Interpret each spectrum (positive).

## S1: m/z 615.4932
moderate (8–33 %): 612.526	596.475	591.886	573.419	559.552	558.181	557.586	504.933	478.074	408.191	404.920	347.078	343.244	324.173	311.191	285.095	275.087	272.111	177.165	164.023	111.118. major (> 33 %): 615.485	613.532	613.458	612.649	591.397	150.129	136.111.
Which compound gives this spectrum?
Low-mass fragments fit 150.129 C10H16N+, 111.118 C8H15+. Observed at 14.4 min.

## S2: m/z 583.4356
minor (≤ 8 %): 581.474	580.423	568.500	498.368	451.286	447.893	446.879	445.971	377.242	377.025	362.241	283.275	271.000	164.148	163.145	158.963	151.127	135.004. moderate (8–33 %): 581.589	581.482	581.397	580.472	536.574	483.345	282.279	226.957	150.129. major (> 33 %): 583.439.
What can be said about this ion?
Low-mass fragments fit 150.129 C10H16N+. Observed at 14.4 min.

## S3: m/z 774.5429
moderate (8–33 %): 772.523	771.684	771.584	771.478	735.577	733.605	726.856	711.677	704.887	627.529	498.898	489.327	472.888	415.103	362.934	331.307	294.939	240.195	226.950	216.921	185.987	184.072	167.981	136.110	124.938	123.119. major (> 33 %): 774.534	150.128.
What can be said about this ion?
Low-mass fragments fit 150.128 C10H16N+. Observed at 14.5 min.

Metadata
Organism or sample type: Lactobacillus fermentum
Mass spectrometer: maXis
Sample: material: biofilm extract
Dataset: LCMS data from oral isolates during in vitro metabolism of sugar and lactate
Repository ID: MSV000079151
